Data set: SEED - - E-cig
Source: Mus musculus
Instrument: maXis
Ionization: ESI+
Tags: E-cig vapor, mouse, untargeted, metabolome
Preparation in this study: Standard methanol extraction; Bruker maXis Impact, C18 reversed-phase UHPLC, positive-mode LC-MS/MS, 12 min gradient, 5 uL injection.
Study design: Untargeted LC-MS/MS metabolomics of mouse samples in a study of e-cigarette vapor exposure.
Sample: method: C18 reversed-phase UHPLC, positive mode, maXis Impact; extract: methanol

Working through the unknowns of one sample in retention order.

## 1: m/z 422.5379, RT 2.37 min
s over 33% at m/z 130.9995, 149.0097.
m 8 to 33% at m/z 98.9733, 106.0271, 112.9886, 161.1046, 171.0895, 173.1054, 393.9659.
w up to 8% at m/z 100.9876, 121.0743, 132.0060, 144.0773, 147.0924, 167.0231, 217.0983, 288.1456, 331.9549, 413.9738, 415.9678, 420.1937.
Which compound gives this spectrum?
Fragments with one fitting formula: 173.1054 C11H13N2+, 171.0895 C11H11N2+, 121.0743 C7H9N2+, 106.0271 C6H4NO+. No formula scored well. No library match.

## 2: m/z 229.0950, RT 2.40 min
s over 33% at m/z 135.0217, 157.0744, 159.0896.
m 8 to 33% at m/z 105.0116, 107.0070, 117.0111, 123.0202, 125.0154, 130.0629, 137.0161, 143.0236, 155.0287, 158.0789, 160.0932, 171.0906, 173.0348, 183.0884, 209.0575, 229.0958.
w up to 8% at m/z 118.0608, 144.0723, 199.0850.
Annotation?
Best ion formula, uncertain: C13H13N2O2+.
Assigned peaks: 229.0958 C13H13N2O2+ precursor; 199.0850 C12H11N2O+ (loss of CH2O); 171.0906 C11H11N2+ (loss of C2H2O2); 159.0896 C10H11N2+ (loss of C3H2O2); 157.0744 C10H9N2+ (loss of C3H4O2)

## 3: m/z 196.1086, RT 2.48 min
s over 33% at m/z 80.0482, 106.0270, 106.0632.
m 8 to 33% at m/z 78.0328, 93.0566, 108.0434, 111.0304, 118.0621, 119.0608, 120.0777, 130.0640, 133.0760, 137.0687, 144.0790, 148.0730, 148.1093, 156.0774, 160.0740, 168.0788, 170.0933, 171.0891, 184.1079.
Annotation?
Mass differences fit C6H6 to 118.0621. Fragments with one fitting formula: 144.0790 C10H10N+, 108.0434 C6H6NO+, 80.0482 C5H6N+, 78.0328 C5H4N+. No formula scored well. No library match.

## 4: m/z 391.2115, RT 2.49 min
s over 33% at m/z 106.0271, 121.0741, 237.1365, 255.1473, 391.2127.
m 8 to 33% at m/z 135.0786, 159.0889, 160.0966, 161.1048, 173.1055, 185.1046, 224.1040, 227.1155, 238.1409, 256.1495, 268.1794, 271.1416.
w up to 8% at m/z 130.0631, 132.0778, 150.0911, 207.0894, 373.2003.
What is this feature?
Fragments with one fitting formula: 173.1055 C11H13N2+, 135.0786 C9H11O+, 121.0741 C7H9N2+, 106.0271 C6H4NO+. Ranked ion formulas (unconfirmed): C21H32N2O3P+ (73% of fragment height). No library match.

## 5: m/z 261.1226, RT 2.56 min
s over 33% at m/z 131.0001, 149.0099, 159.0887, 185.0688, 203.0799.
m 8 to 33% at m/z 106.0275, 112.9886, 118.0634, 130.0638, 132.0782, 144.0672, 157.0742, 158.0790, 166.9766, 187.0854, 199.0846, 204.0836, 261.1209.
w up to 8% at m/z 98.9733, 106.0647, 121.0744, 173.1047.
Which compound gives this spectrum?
Likely calcium adduct ion: CaC11H22N2ONa+.

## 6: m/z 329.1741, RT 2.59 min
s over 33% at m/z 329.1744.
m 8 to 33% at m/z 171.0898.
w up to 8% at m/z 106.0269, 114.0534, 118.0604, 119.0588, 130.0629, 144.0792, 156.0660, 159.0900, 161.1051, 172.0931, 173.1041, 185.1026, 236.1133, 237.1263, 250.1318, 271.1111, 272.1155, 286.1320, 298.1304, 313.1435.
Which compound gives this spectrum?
Likely calcium adduct ion: CaC17H27N3O+.

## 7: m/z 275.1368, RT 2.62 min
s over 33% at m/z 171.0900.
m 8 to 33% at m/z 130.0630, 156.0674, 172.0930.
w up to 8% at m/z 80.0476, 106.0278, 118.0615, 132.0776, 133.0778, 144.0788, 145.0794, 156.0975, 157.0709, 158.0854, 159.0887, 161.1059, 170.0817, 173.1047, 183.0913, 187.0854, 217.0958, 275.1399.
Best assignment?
Fragments with one fitting formula: 171.0900 C11H11N2+, 144.0788 C10H10N+. Ranked ion formulas (unconfirmed): C15H19N2O3+ (38% of fragment height). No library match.

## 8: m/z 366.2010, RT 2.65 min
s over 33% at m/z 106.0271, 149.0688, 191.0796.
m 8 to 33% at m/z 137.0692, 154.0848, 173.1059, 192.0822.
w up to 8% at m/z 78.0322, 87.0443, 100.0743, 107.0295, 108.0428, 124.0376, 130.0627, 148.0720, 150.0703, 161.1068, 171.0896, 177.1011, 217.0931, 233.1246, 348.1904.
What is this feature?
Fragments with one fitting formula: 173.1059 C11H13N2+, 171.0896 C11H11N2+, 154.0848 C8H12NO2+, 149.0688 C8H9N2O+, 137.0692 C7H9N2O+, 106.0271 C6H4NO+, 100.0743 C5H10NO+. No formula scored well. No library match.

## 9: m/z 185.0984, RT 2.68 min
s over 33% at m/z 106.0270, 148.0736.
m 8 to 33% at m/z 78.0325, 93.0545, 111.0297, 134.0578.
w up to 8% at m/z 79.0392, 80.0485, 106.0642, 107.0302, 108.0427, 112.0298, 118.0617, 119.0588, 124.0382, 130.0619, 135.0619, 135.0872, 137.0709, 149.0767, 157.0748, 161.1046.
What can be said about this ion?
No formula scored well. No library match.

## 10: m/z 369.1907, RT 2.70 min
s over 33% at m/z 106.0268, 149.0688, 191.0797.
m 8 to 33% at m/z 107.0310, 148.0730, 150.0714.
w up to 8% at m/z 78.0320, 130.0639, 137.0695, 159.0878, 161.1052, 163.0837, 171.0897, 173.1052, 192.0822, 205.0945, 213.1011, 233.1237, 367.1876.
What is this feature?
Fragments with one fitting formula: 171.0897 C11H11N2+, 161.1052 C10H13N2+, 149.0688 C8H9N2O+, 137.0695 C7H9N2O+. No formula scored well. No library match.

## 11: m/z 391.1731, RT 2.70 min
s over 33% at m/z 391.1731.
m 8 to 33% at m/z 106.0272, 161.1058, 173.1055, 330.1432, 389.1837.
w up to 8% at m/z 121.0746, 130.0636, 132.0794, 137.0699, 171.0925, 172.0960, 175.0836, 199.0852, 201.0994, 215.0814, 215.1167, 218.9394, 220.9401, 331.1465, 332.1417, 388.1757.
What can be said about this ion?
Fragments with one fitting formula: 173.1055 C11H13N2+, 161.1058 C10H13N2+, 132.0794 C9H10N+, 121.0746 C7H9N2+, 106.0272 C6H4NO+. No formula scored well. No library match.

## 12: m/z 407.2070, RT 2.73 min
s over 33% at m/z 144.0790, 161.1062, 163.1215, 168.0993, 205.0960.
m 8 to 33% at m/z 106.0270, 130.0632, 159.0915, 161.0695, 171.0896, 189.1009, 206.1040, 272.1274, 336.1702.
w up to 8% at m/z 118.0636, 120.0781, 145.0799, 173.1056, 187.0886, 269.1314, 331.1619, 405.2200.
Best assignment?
Fragments with one fitting formula: 173.1056 C11H13N2+, 171.0896 C11H11N2+, 163.1215 C10H15N2+, 144.0790 C10H10N+, 118.0636 C8H8N+. No formula scored well. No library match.

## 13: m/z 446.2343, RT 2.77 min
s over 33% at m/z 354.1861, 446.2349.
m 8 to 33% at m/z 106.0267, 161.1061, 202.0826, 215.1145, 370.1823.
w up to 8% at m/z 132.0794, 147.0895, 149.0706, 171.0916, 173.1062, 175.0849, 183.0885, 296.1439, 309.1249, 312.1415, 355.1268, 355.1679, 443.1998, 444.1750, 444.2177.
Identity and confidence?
Fragments with one fitting formula: 147.0895 C9H11N2+, 132.0794 C9H10N+. No formula scored well. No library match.

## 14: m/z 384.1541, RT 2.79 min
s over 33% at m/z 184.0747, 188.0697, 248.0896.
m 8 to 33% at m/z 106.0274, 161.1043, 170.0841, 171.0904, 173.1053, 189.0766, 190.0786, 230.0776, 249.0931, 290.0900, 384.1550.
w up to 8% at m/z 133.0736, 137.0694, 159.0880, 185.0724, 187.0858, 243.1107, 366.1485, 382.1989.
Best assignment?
Fragments with one fitting formula: 173.1053 C11H13N2+, 137.0694 C7H9N2O+. No formula scored well. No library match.

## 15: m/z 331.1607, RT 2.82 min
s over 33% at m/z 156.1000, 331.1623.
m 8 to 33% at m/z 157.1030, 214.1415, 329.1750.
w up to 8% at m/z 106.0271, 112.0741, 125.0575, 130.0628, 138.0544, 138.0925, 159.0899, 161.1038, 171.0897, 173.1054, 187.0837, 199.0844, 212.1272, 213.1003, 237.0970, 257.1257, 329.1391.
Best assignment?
Fragments with one fitting formula: 173.1054 C11H13N2+, 156.1000 C8H14NO2+, 112.0741 C6H10NO+, 106.0271 C6H4NO+. No formula scored well. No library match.

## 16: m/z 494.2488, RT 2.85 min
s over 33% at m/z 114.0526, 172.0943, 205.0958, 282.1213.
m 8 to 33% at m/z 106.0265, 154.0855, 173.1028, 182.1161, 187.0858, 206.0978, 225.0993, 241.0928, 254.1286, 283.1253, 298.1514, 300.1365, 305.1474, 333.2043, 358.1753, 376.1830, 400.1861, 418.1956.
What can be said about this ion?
No formula scored well. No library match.

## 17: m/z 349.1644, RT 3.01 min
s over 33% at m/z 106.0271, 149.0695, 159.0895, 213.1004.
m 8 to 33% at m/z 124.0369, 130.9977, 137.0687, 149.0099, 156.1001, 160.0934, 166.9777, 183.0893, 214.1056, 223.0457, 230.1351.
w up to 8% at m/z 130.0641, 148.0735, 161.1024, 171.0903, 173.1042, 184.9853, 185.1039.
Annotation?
Fragments with one fitting formula: 159.0895 C10H11N2+, 156.1001 C8H14NO2+, 148.0735 C9H10NO+, 106.0271 C6H4NO+. Possible markers: 159.0895 (tryptophan immonium). No formula scored well. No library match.

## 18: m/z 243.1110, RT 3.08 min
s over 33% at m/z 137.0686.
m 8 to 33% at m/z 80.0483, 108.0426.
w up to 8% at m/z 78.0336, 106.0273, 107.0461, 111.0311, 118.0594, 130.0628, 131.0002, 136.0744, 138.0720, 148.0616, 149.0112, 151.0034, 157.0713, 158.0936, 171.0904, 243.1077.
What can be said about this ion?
Fragments with one fitting formula: 108.0426 C6H6NO+, 80.0483 C5H6N+. No formula scored well. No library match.

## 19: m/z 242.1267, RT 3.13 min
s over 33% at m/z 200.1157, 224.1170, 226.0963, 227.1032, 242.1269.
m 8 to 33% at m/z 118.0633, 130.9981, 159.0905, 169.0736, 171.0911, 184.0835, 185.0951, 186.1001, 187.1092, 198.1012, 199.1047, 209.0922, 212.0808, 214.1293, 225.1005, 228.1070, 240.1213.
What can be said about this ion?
Best ion formula, uncertain: C14H16N3O+.
Assigned peaks: 227.1032 C13H13N3O+•; 225.1005 C14H13N2O+ (loss of NH3); 209.0922 C13H11N3+•; 200.1157 C12H14N3+ (loss of C2H2O); 198.1012 C12H12N3+ (loss of C2H4O); 187.1092 C13H15O+ (loss of CHN3); 186.1001 C11H12N3+ (loss of C3H4O); 169.0736 C11H9N2+ (loss of C3H7NO); 159.0905 C10H11N2+ (loss of C4H5NO); 118.0633 C8H8N+ (loss of C6H8N2O)

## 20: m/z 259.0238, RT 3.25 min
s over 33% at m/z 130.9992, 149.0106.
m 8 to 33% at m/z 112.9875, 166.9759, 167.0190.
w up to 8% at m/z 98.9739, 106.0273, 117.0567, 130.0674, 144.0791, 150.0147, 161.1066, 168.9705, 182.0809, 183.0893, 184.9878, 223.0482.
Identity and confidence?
Likely metal adduct ion.

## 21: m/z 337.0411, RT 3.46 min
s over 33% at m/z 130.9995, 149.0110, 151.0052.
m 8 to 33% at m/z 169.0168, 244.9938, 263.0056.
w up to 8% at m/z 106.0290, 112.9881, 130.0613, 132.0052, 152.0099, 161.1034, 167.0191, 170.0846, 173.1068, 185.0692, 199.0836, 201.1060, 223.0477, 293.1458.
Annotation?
Likely metal adduct ion.

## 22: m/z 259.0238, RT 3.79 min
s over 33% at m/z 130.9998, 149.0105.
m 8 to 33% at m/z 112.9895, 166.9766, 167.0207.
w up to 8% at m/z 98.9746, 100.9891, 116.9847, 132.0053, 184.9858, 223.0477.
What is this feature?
Likely metal adduct ion.
